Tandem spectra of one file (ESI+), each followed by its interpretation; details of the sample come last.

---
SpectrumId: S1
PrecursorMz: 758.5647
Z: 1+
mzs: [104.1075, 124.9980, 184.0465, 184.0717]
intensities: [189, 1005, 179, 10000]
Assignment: Likely formula C42H80NO8P ([M+H]+, ion C42H81NO8P+). Likely class: Glycerophospholipids. Confidence 0.91. Observed at 3.2 min. CE 58.
Peaks: 184.0717 = C5H15NO4P+; 124.9980 = C2H6O4P+

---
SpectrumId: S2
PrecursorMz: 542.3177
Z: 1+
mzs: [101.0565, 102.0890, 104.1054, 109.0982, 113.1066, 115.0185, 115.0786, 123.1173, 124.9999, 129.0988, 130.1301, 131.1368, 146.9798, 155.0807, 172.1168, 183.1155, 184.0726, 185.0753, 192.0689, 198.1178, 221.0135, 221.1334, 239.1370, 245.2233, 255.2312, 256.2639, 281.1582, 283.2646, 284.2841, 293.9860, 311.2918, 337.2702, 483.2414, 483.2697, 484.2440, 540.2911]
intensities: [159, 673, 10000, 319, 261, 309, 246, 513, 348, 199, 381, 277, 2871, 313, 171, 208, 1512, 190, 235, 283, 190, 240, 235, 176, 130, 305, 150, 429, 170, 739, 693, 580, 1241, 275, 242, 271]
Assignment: Likely the lipid LPC 18:2 (C26H50NO7P, [M+Na]+). Confidence 0.77. Observed at 3.3 min. CE 41.
Peaks: 337.2702 = C21H37O3+; 311.2918 = C20H39O2+; 146.9798 = C2H5NaO4P+; 104.1054 = C5H14NO+

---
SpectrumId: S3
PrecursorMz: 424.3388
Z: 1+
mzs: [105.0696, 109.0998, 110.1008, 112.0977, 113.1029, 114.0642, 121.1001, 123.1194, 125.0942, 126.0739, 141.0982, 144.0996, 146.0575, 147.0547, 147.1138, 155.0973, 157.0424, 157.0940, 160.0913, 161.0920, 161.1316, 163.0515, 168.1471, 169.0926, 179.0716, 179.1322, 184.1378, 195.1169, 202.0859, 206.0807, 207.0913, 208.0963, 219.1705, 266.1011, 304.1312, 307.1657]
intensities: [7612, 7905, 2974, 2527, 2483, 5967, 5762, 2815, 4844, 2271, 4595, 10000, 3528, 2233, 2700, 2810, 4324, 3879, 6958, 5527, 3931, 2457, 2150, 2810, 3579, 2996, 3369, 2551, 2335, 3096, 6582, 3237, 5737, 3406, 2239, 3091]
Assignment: Ion formula probably C25H46NO4+. Much of the strong signal is not assigned to this ion. Observed at 3.3 min. CE 31.

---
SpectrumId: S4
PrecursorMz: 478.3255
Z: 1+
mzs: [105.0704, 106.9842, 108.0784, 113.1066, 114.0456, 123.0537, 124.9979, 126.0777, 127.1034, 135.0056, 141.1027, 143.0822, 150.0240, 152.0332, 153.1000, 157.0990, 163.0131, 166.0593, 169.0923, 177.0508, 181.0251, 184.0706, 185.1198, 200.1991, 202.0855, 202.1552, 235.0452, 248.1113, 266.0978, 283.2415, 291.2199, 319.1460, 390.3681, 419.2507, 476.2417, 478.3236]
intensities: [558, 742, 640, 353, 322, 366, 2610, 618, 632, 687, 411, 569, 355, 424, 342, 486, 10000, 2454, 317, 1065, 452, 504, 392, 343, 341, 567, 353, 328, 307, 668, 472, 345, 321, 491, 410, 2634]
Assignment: Tentatively the lipid LPC 16:0 (C24H50NO7P, [M+H-H2O]+). Another ion of the same compound would help confirm this. Confidence 0.54. Observed at 3.5 min. CE 35.8.
Peaks: 478.3236 = C24H49NO6P+ (precursor); 419.2507 = C21H40O6P+; 184.0706 = C5H15NO4P+; 181.0251 = C5H10O5P+; 163.0131 = C5H8O4P+; 157.0990 = C12H13+; 152.0332 = C7H6NO3+; 124.9979 = C2H6O4P+

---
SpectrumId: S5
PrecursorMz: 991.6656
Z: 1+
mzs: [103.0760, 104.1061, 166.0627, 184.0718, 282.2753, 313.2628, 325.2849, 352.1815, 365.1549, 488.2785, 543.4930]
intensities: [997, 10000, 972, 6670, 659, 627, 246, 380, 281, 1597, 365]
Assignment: Ion formula probably C48H101N2O14P2+. Confidence 0.71. Observed at 3.4 min. CE 77.
Peaks: 184.0718 = C5H15NO4P+; 166.0627 = C12H8N+; 104.1061 = C5H14NO+

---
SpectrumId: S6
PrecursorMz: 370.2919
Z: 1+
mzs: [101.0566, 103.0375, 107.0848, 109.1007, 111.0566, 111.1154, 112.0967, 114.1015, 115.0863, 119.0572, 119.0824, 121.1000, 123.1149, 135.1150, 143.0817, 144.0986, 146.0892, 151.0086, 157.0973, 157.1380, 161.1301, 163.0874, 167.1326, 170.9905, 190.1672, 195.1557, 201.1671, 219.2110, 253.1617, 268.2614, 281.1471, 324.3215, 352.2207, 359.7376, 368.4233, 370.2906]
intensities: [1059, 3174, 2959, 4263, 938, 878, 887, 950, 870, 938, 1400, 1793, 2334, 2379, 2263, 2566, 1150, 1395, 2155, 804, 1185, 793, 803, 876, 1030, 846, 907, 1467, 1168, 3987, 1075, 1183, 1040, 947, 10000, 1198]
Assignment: Ion formula probably C21H40NO4+. Observed at 3.4 min. CE 27.

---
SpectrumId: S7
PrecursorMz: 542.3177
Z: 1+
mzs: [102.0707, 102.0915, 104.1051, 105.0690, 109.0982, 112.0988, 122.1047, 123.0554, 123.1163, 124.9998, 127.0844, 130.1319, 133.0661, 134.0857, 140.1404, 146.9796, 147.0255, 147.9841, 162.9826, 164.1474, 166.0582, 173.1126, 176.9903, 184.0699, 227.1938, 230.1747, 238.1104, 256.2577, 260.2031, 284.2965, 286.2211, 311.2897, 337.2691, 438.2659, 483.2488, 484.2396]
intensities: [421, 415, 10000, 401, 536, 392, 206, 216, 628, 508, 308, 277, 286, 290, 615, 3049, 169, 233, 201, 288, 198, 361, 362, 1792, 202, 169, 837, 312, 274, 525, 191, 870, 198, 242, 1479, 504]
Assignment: Likely the lipid LPC 18:2 (C26H50NO7P, [M+Na]+). Another ion of the same compound would help confirm this. Confidence 0.72. Observed at 3.7 min. CE 41.
Peaks: 484.2396 = C22H40NNaO7P+; 146.9796 = C2H5NaO4P+; 123.1163 = C9H15+; 105.0690 = C8H9+; 104.1051 = C5H14NO+

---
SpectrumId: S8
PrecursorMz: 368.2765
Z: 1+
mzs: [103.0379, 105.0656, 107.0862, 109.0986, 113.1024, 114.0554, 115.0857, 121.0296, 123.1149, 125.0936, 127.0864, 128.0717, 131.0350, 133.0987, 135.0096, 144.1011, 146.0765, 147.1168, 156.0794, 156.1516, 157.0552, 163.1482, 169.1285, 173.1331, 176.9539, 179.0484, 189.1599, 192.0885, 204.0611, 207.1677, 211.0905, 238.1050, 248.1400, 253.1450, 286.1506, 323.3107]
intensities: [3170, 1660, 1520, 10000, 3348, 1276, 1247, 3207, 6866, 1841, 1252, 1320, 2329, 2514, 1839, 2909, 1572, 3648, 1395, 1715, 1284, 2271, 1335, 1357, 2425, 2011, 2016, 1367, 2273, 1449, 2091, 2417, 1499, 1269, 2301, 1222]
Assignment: Ion formula probably C21H38NO4+. A better scan would help confirm this. Observed at 3.6 min. CE 27.

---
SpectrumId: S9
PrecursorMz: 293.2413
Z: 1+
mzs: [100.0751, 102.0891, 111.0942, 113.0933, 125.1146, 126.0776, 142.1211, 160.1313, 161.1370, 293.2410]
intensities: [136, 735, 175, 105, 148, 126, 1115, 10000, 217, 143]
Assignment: Tentatively Edetol, CC(O)CN(CCN(CC(C)O)CC(C)O)CC(C)O (C14H32N2O4, [M+H]+). Likely class: Organonitrogen compounds. Confidence 0.53. Observed at 3.3 min. CE 21.
Candidates for C14H32N2O4 [M+H]+, with the chance of each: Edetol, CC(O)CN(CCN(CC(C)O)CC(C)O)CC(C)O: 53%; not listed: 47%
Peaks: 293.2410 = C14H33N2O4+ (precursor); 160.1313 = C8H18NO2+; 142.1211 = C8H16NO+

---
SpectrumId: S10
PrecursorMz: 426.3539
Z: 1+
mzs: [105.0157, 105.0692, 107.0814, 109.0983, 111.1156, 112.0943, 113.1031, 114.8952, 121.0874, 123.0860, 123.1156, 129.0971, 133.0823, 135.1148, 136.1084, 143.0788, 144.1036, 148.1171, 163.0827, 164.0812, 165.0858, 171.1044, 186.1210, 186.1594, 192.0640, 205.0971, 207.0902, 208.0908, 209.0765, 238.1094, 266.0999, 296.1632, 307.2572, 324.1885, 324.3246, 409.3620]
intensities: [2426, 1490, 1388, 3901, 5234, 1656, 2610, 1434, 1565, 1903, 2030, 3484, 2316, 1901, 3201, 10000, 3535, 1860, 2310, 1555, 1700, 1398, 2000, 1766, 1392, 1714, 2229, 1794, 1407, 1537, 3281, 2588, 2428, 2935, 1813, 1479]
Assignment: Ion formula probably C25H48NO4+. A better scan would help confirm this. Much of the strong signal is not assigned to this ion. Observed at 3.4 min. CE 32.

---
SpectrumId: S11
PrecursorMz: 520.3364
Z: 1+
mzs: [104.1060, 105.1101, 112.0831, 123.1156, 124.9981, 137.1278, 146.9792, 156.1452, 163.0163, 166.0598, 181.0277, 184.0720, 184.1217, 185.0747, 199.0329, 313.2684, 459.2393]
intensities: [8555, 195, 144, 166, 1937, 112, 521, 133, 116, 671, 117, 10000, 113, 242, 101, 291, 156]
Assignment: Likely formula C26H50NO7P ([M+H]+, ion C26H51NO7P+). Likely class: Glycerophospholipids. Confidence 0.96. Observed at 3.6 min. CE 39.
Peaks: 184.0720 = C5H15NO4P+; 124.9981 = C2H6O4P+; 104.1060 = C5H14NO+

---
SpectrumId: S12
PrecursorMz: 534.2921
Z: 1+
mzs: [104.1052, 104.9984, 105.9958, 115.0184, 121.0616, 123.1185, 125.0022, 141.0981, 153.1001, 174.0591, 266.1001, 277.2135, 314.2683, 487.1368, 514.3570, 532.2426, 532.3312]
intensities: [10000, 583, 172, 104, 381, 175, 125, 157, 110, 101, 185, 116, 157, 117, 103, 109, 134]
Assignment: Likely the lipid LPC 16:0 (C24H50NO7P, [M+K]+). Another ion of the same compound would help confirm this. Confidence 0.72. Observed at 3.4 min. CE 40.
Peaks: 104.1052 = C5H14NO+

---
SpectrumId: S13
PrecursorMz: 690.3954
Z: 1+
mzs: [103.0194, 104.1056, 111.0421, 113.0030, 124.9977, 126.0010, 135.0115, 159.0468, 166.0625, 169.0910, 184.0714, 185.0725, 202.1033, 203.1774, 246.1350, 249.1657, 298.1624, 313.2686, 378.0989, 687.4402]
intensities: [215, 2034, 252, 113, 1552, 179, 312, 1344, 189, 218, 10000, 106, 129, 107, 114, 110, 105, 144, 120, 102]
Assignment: Likely the lipid PC 26:4;O3 (C34H60NO11P, [M+H]+). Confidence 0.80. Observed at 3.4 min. CE 53.
Peaks: 184.0714 = C5H15NO4P+; 124.9977 = C2H6O4P+; 104.1056 = C5H14NO+

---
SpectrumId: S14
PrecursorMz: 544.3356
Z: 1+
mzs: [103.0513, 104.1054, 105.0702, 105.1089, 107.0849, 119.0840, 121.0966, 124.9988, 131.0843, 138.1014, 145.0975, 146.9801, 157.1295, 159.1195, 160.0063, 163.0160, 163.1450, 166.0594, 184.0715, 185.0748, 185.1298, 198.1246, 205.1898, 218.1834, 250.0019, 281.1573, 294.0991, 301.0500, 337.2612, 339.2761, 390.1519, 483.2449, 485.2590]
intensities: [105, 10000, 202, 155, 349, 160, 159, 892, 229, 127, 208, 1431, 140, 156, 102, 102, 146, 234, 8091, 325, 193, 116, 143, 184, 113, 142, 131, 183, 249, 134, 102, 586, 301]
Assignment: Likely the lipid LPC 18:1 (C26H52NO7P, [M+Na]+). Another ion of the same compound would help confirm this. Confidence 0.81. Observed at 3.6 min. CE 41.
Peaks: 146.9801 = C2H5NaO4P+; 104.1054 = C5H14NO+

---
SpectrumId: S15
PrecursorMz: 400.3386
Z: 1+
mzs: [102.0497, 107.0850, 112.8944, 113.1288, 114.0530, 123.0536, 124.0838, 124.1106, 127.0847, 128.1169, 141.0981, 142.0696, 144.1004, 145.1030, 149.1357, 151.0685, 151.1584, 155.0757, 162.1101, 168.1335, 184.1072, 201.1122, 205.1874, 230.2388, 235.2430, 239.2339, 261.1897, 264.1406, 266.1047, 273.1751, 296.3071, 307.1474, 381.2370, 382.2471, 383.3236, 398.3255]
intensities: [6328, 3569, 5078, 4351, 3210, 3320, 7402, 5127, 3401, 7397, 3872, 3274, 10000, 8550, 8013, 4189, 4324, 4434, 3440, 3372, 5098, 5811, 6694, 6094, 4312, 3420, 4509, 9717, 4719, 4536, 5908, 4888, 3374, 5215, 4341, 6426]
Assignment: Ion formula probably C23H46NO4+. Much of the strong signal is not assigned to this ion. Observed at 3.6 min. CE 30.

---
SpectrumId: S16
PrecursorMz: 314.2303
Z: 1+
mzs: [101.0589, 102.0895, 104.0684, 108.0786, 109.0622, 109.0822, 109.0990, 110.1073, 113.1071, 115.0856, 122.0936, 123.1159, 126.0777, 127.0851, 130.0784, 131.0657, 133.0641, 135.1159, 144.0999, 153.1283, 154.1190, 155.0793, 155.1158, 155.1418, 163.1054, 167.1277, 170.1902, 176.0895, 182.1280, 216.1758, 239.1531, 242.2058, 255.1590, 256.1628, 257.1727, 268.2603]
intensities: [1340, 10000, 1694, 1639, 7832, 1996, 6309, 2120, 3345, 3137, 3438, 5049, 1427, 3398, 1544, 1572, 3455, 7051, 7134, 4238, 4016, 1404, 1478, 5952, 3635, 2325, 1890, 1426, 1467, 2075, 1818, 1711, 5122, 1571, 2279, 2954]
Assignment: Ion formula probably C17H32NO4+. A better scan would help confirm this. Observed at 3.7 min. CE 23.

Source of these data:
Species: Homo sapiens
Acquired on: Agilent 6550 QTOF
Sample metadata: material: follicular fluid; clinical group: unexplained infertility; method: HILIC positive mode; fertility status: UI; sample source: Follicular fluid
Dataset: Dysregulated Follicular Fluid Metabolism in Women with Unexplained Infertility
